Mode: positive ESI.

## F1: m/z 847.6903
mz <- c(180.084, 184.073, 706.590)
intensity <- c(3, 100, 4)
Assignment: Probably PC 39:1, C47H92NO8P, as [M+NH4]+. Estimated probability 0.80.
Assigned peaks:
  184.073: C5H15NO4P+

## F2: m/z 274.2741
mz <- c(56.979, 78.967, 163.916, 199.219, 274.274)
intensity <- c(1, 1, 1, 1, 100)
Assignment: Best ion formula, uncertain: C16H36NO2+.

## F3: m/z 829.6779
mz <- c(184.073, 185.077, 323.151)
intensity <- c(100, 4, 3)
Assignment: Best ion formula, uncertain: C47H94N2O7P+. Estimated probability 0.78.
Assigned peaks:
  184.073: C5H15NO4P+

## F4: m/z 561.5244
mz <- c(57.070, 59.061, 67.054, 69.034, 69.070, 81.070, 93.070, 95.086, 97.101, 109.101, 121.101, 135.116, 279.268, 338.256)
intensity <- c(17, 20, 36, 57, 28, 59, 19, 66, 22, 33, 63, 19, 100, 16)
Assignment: Tentative formulas, best first: C37H69O3+, score 0.75. If C37H69O3+: fragments: 279.268 C19H35O+, 135.116 C10H15+, 121.101 C9H13+, 109.101 C8H13+, 97.101 C7H13+, 95.086 C7H11+, 93.070 C7H9+, 81.070 C6H9+, 69.070 C5H9+, 69.034 C4H5O+, 67.054 C5H7+, 57.070 C4H9+.

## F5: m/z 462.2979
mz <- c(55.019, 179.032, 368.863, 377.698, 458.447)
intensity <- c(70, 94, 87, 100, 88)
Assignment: Best ion formula, uncertain: C23H45NO6P+. This ion alone may not settle the call. Much of the strong signal is not assigned to this ion.

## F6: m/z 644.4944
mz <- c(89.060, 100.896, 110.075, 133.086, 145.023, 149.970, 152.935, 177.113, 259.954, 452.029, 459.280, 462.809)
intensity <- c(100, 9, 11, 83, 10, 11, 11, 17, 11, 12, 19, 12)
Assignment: C32H70NO11+; most likely C32H66O11 as [M+NH4]+. No structure assigned. Estimated probability 0.86.
Structure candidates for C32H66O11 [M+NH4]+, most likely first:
  CCCCCCCCCCCCOCCOCCOCCOCCOCCOCCOCCOCCOCCOCCO: 37%
  CC(C)CC(C)CC(CC(C)C)OCCOCCOCCOCCOCCOCCOCCOCCOCCOCCO: 6%
  CCCCCCCCCCC(C)OCCOCCOCCOCCOCCOCCOCCOCCOCCOCCO (in silico): 4%
  other: 53%
Assigned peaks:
  459.280: C20H43O11+
  177.113: C8H17O4+
  133.086: C6H13O3+
  89.060: C4H9O2+

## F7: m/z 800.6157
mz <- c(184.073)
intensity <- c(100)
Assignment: Best ion formula, uncertain: C45H87NO8P+. Estimated probability 0.82.
Assigned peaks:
  184.073: C5H15NO4P+

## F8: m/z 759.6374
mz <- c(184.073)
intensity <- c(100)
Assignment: Lipid SM 38:1;O2 (C43H87N2O6P, [M+H]+); chains and positions are not fixed. Estimated probability 1.00.
Assigned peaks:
  184.073: C5H15NO4P+

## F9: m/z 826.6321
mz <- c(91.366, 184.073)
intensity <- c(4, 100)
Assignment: C47H89NO8P+; most likely C47H88NO8P as [M+H]+. No structure assigned. Estimated probability 0.89.
Assigned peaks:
  184.073: C5H15NO4P+

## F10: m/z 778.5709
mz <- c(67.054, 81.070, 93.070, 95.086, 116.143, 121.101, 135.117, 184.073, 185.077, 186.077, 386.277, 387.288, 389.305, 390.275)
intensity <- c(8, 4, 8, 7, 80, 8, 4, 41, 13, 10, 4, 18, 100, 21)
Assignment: Best ion formula, uncertain: C45H81NO7P+. A better scan would help confirm this. Estimated probability 0.63.
Assigned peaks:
  390.275: C20H41NO4P+
  389.305: C25H41O3+
  387.288: C25H39O3+
  184.073: C5H15NO4P+
  135.117: C10H15+
  121.101: C9H13+
  116.143: C7H18N+
  95.086: C7H11+
  93.070: C7H9+
  81.070: C6H9+
  67.054: C5H7+

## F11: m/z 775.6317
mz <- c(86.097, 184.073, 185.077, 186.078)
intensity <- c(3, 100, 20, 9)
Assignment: Probably SM 38:1;O3, C43H88N2O7P, as [M]+. Estimated probability 0.85.
Assigned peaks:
  184.073: C5H15NO4P+

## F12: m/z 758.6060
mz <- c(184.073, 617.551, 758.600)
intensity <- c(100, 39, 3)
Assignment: Best ion formula, uncertain: C43H85NO7P+. Class: Glycerophospholipids. Estimated probability 0.85.
Assigned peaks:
  758.600: C43H85NO7P+ (precursor)
  617.551: C40H73O4+
  184.073: C5H15NO4P+

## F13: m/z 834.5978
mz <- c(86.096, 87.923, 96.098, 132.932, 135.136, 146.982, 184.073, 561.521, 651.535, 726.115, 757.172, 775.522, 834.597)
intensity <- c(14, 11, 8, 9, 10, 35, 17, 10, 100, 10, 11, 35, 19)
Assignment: Probably PC 38:3, C46H86NO8P, as [M+Na]+. This ion alone may not settle the call. Estimated probability 0.83.
Assigned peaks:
  834.597: C46H86NNaO8P+ (precursor)
  775.522: C43H77NaO8P+ (loss of C3H9N)
  561.521: C35H70NaO3+
  146.982: C2H5NaO4P+
  86.096: C5H12N+

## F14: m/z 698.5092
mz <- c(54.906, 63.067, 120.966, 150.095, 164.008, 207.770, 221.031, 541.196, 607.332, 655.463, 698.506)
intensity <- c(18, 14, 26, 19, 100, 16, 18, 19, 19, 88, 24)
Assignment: C37H74NNaO7P+; most likely C37H74NO7P as [M+Na]+. No structure assigned.

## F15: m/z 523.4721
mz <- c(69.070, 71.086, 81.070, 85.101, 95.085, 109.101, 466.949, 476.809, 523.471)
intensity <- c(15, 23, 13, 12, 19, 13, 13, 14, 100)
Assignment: Best ion formula, uncertain: C33H63O4+.
Assigned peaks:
  523.471: C33H63O4+ (precursor)
  109.101: C8H13+
  95.085: C7H11+
  85.101: C6H13+
  81.070: C6H9+
  71.086: C5H11+
  69.070: C5H9+

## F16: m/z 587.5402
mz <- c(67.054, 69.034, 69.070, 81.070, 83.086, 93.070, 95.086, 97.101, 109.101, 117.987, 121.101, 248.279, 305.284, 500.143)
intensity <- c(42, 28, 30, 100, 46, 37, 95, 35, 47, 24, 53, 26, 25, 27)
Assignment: Best ion formula, uncertain: C39H71O3+. Estimated probability 0.66.
Structure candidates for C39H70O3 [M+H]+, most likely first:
  19-acetylheptatriaconta-9,28-diene-18,20-dione, CCCCCCCCC=CCCCCCCCC(=O)C(C(C)=O)C(=O)CCCCCCCC=CCCCCCCCC: 10%
  nonatriaconta-9,30-diene-18,20,22-trione, CCCCCCCCC=CCCCCCCCC(=O)CC(=O)CC(=O)CCCCCCCC=CCCCCCCCC: 10%
  CCCCCCCCC=CCCCCCCCC(=O)C=CCOC(=O)CCCCCCCC=CCCCCCCCC (in silico): 4%
  other: 76%
Assigned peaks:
  305.284: C21H37O+
  121.101: C9H13+
  109.101: C8H13+
  97.101: C7H13+
  95.086: C7H11+
  93.070: C7H9+
  83.086: C6H11+
  81.070: C6H9+
  69.070: C5H9+
  69.034: C4H5O+
  67.054: C5H7+

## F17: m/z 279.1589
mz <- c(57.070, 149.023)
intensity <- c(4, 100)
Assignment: [M+H]+ of C16H22O4; best candidate, uncertain: MEHP, CCCCC(CC)COC(=O)c1ccccc1C(=O)O. Estimated probability 0.66.
Structure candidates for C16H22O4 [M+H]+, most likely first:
  MEHP, CCCCC(CC)COC(=O)c1ccccc1C(=O)O: 66%
  Octyl hydrogen phthalate, CCCCCCCCOC(=O)c1ccccc1C(=O)O: 4%
  other: 30%
Assigned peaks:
  149.023: C8H5O3+

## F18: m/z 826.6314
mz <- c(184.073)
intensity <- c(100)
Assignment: Best ion formula, uncertain: C47H89NO8P+.
Assigned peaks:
  184.073: C5H15NO4P+

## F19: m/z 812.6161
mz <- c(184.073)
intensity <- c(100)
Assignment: C46H87NO8P+; most likely C46H86NO8P as [M+H]+. No structure assigned. Estimated probability 0.89.
Assigned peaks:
  184.073: C5H15NO4P+

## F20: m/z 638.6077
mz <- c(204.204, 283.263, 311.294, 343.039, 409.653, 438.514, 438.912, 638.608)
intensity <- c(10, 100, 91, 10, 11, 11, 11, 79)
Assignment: Tentative formulas, best first: C40H80NO4+, score 0.58. If C40H80NO4+: fragment formulas: 311.294 C20H39O2+, 283.263 C18H35O2+.

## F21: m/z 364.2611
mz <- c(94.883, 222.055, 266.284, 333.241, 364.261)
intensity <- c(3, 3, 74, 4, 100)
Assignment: Best ion formula, uncertain: C18H39NO4P+. Estimated probability 0.82.
Assigned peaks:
  364.261: C18H39NO4P+ (precursor)
  266.284: C18H36N+ (loss of H3PO4)

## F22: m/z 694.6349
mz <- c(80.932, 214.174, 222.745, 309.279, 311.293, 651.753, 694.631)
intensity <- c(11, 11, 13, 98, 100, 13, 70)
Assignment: C43H84NO5+; most likely C43H80O5 as [M+NH4]+. No structure assigned. Estimated probability 0.80.
Assigned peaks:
  694.631: C43H84NO5+ (precursor)
  311.293: C20H39O2+
  309.279: C20H37O2+

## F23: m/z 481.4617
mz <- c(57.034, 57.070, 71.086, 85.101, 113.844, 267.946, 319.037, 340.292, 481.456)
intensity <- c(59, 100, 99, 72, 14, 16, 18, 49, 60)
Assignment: Tentative formulas, best first: C31H61O3+, score 0.79. If right, neutral C31H60O3, [M+H]+. If C31H61O3+: assigned ions: 85.101 C6H13+, 71.086 C5H11+, 57.070 C4H9+, 57.034 C3H5O+.

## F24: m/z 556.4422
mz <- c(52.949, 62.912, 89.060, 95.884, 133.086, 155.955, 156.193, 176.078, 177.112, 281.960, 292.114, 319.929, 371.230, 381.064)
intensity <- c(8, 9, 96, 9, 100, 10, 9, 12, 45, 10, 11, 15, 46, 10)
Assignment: Best ion formula, uncertain: C28H62NO9+. The call may need more than this one scan. Estimated probability 0.78.
Structure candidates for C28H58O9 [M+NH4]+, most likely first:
  Octaethylene glycol monododecyl ether, CCCCCCCCCCCCOCCOCCOCCOCCOCCOCCOCCOCCO: 52%
  other: 48%
Assigned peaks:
  177.112: C8H17O4+
  133.086: C6H13O3+
  89.060: C4H9O2+

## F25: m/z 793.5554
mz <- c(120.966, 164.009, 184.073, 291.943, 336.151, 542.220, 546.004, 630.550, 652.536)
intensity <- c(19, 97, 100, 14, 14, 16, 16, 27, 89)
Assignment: Best ion formula, uncertain: C43H80NNaO8P+. The selected precursor is its M+1 isotope peak. Estimated probability 0.89.

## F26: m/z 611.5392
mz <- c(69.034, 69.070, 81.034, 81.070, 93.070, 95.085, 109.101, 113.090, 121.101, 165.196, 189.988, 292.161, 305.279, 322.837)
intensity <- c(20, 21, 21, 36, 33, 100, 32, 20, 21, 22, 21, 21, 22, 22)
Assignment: Best ion formula, uncertain: C41H71O3+.
Assigned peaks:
  121.101: C9H13+
  109.101: C8H13+
  95.085: C7H11+
  93.070: C7H9+
  81.070: C6H9+
  81.034: C5H5O+
  69.070: C5H9+
  69.034: C4H5O+

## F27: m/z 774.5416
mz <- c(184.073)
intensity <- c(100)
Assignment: Best ion formula, uncertain: C43H78NNaO7P+. This ion alone may not settle the call. Estimated probability 0.87.

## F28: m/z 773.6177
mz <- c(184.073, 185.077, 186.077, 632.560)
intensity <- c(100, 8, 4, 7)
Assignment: Probably SM 38:2;O3, C43H85N2O7P, as [M+H]+. Estimated probability 0.86.
Assigned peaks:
  632.560: C40H74NO4+
  184.073: C5H15NO4P+

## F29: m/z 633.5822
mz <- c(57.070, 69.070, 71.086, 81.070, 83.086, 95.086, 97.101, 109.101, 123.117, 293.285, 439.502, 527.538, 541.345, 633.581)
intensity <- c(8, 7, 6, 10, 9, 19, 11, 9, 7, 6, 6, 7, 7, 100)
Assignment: Best ion formula, uncertain: C41H77O4+. Estimated probability 0.81.
Assigned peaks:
  633.581: C41H77O4+ (precursor)
  527.538: C34H71O3+
  293.285: C20H37O+
  123.117: C9H15+
  109.101: C8H13+
  97.101: C7H13+
  95.086: C7H11+
  83.086: C6H11+
  81.070: C6H9+
  71.086: C5H11+
  69.070: C5H9+
  57.070: C4H9+

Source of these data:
Source: Homo sapiens
Mass spectrometer: Thermo Q Exactive Orbitrap
Material: LNCaP AI cells
Strain: LNCaP AI
Extract: butanol-methanol (1:1)
Method: positive polarity, reversed-phase C18
Sample: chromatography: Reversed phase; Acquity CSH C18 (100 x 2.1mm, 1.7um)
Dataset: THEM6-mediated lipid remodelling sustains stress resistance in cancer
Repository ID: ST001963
